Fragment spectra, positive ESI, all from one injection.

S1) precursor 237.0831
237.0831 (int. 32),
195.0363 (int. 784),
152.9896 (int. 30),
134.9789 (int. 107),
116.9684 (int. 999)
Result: Probably not a sample metabolite as such: calcium adduct ion, CaC8H21O3S+. Estimated probability 0.93. Observed at 3572 s.

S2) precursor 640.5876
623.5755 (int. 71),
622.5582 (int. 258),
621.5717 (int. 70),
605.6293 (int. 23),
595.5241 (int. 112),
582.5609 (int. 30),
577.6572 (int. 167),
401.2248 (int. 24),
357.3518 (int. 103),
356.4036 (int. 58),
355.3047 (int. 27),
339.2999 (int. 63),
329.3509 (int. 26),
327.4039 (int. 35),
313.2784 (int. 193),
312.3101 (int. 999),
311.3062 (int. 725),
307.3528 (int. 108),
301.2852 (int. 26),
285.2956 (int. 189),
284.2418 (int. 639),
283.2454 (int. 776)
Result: Best ion formula, uncertain: C39H78NO5+. Much of the strong signal is not assigned to this ion. Observed at 3606 s.

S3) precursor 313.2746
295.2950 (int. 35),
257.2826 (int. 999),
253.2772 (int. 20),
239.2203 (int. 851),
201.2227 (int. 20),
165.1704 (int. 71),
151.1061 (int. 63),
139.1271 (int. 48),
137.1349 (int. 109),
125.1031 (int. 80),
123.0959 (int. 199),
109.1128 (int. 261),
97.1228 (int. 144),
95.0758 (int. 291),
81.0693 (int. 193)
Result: Composition C19H37O3+; not identified further. A better scan would help confirm this. Much of the strong signal is not assigned to this ion. Observed at 3586 s.

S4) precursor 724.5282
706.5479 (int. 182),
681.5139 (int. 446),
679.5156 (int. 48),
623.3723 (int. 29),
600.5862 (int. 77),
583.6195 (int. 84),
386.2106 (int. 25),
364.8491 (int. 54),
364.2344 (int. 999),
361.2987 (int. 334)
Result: Best ion formula, uncertain: C41H75NO7P+. Observed at 3534 s.

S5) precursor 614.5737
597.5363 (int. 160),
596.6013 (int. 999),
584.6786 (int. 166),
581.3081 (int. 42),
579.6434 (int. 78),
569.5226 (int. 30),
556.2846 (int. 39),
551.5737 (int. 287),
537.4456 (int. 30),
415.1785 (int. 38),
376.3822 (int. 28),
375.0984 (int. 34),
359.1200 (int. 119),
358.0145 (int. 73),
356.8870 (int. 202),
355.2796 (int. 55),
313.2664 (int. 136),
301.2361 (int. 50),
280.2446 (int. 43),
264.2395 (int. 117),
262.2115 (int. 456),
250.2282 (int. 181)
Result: Best ion formula, uncertain: C37H76NO5+. A better scan would help confirm this. Much of the strong signal is not assigned to this ion. Observed at 3587 s.

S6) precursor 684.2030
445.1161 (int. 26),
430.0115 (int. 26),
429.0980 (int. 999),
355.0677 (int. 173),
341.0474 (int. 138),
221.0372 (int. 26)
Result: Likely siloxane background ion. A better scan would help confirm this. Estimated probability 0.93. Observed at 3599 s.

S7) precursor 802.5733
679.5648 (int. 56),
661.5543 (int. 139) C43H74NaO3+,
491.2541 (int. 244) C25H41NaO6P+,
445.2693 (int. 95) C21H43NaO6P+,
307.3002 (int. 328) C21H39O+,
185.0771 (int. 59),
184.0735 (int. 742),
176.9925 (int. 141) C3H7NaO5P+,
164.0085 (int. 608) C2H8NNaO4P+,
145.9980 (int. 114) C2H6NNaO3P+,
135.1171 (int. 95) C10H15+,
121.1014 (int. 134) C9H13+,
120.9664 (int. 999),
119.0857 (int. 68) C9H11+,
109.1015 (int. 94) C8H13+,
107.0859 (int. 88) C8H11+,
105.0701 (int. 59) C8H9+,
97.1015 (int. 55) C7H13+,
97.0651 (int. 104) C6H9O+,
95.0858 (int. 161) C7H11+,
93.0702 (int. 113) C7H9+,
91.0545 (int. 78) C7H7+
Result: Best ion formula, uncertain: C45H82NNaO7P+. Likely class: Glycerophospholipids. Estimated probability 0.88. Observed at 3577 s.

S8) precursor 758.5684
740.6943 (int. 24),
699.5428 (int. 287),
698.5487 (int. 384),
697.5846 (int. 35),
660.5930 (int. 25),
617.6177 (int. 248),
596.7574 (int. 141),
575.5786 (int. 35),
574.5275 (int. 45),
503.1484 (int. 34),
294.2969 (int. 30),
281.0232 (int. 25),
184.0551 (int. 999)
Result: Best ion formula, uncertain: C40H82NNaO8P+. This ion alone may not settle the call. Observed at 3504 s.

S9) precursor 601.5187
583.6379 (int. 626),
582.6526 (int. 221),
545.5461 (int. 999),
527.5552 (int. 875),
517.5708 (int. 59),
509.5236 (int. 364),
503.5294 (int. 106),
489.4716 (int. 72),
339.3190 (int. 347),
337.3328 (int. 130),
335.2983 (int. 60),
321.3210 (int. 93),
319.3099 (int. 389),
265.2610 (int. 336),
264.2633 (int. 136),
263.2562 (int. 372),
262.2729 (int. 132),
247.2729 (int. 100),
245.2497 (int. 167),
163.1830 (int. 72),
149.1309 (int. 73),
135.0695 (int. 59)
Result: Best ion formula, uncertain: C39H69O4+. A better scan would help confirm this. Much of the strong signal is not assigned to this ion. Observed at 3502 s.

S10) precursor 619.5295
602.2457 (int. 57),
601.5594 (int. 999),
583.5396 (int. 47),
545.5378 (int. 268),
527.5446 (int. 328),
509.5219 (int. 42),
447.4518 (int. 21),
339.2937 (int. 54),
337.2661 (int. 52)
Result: Composition C39H71O5+; not identified further. A better scan would help confirm this. Much of the strong signal is not assigned to this ion. Observed at 3507 s.

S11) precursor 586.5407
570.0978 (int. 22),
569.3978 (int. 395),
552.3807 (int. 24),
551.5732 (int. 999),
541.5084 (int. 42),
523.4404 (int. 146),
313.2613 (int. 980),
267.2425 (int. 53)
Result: Best ion formula, uncertain: C35H72NO5+. A better scan would help confirm this. Much of the strong signal is not assigned to this ion. Observed at 3583 s.

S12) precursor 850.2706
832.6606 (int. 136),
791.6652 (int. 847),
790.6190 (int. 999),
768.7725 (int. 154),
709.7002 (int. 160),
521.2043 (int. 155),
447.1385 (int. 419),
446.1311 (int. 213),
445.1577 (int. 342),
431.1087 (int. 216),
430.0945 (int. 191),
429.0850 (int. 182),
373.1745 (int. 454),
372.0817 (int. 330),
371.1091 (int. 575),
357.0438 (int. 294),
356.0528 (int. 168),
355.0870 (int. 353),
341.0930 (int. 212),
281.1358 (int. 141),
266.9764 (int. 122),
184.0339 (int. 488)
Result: Likely siloxane background ion. A better scan would help confirm this. Estimated probability 0.93. Observed at 3523 s.

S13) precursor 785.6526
767.7374 (int. 189),
727.5690 (int. 23),
726.5831 (int. 989) C42H81NO6P+ (loss of C3H9N),
725.5934 (int. 699),
602.5782 (int. 141),
601.5808 (int. 81),
184.0503 (int. 999)
Result: Likely the lipid SM 40:2;O2 (C45H89N2O6P, [M+H]+). Estimated probability 0.77. Observed at 3584 s.

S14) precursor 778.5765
760.6160 (int. 173),
734.5767 (int. 21),
637.6064 (int. 135),
418.3175 (int. 56),
393.2872 (int. 56),
392.3171 (int. 999) C24H42NO3+,
390.3152 (int. 173),
389.3538 (int. 67),
387.9968 (int. 21),
387.3373 (int. 361),
294.3365 (int. 21)
Result: Composition C45H81NO7P+; not identified further. Likely class: Glycerophospholipids. A better scan would help confirm this. Estimated probability 0.98. Observed at 3526 s.

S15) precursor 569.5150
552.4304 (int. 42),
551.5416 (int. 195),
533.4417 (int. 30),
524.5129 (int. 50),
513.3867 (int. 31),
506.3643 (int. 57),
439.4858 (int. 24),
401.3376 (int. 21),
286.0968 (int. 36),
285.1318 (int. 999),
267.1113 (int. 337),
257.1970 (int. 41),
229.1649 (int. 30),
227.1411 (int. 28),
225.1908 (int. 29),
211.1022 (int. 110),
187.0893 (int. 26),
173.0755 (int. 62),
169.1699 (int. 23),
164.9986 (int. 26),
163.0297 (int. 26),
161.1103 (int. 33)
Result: Best ion formula, uncertain: C35H69O5+. A better scan would help confirm this. Much of the strong signal is not assigned to this ion. Observed at 3595 s.

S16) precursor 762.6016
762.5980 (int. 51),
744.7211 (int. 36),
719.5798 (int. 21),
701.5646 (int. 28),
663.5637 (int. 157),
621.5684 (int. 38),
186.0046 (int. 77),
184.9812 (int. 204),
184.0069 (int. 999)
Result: Best ion formula, uncertain: C42H85NO8P+. Estimated probability 0.61. Observed at 3503 s.

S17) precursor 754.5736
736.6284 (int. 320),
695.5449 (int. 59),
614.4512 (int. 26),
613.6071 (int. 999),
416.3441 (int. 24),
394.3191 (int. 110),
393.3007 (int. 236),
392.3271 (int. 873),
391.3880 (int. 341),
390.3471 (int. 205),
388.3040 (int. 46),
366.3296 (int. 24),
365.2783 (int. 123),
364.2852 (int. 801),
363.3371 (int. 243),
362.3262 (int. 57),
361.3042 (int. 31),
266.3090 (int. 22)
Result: Composition C43H81NO7P+; not identified further. A better scan would help confirm this. Observed at 3518 s.

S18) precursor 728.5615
710.5513 (int. 316) C41H77NO6P+ (loss of H2O),
669.4983 (int. 79),
587.5349 (int. 62),
392.2594 (int. 661) C26H34NO2+,
390.8692 (int. 52),
390.2360 (int. 999),
365.2537 (int. 166),
364.2061 (int. 462),
339.2606 (int. 215),
337.2409 (int. 169) C23H31NO+•
Result: C41H79NO7P+; most likely C41H78NO7P as [M+H]+. No structure assigned. A better scan would help confirm this. Estimated probability 0.76. Observed at 3560 s.

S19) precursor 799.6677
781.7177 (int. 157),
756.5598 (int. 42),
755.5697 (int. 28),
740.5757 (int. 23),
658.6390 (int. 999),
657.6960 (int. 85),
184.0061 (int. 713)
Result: C46H92N2O6P+; most likely C46H91N2O6P as [M+H]+. No structure assigned. A better scan would help confirm this. Estimated probability 0.73. Observed at 3608 s.

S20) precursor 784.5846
784.5824 (int. 116) C42H84NNaO8P+ precursor,
725.5063 (int. 172),
724.5598 (int. 24),
601.5158 (int. 313) C37H70NaO4+,
600.5626 (int. 26),
579.5347 (int. 168),
185.0773 (int. 27),
184.0735 (int. 999),
146.9821 (int. 370) C2H5NaO4P+
Result: Best ion formula, uncertain: C42H84NNaO8P+. Likely class: Glycerophospholipids. Estimated probability 0.63. Observed at 3524 s.

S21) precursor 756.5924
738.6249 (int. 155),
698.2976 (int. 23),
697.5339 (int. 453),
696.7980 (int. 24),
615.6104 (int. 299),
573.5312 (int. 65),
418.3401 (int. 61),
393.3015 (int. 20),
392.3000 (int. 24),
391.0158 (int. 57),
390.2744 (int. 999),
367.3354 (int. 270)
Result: Composition C43H83NO7P+; not identified further. A better scan would help confirm this. Observed at 3608 s.

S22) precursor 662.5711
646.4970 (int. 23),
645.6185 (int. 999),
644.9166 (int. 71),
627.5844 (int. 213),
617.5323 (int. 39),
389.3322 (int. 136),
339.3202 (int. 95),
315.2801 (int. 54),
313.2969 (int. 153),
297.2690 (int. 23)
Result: Best ion formula, uncertain: C41H76NO5+. Much of the strong signal is not assigned to this ion. Observed at 3597 s.

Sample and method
Species: Mus musculus
Acquired on: LTQ Orbitrap Velos Pro
Method: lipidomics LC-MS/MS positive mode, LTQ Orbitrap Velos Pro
Time: 2 days
Material: lung
Data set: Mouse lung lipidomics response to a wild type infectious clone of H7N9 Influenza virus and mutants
Keywords: omics, lipidomics, H7N9
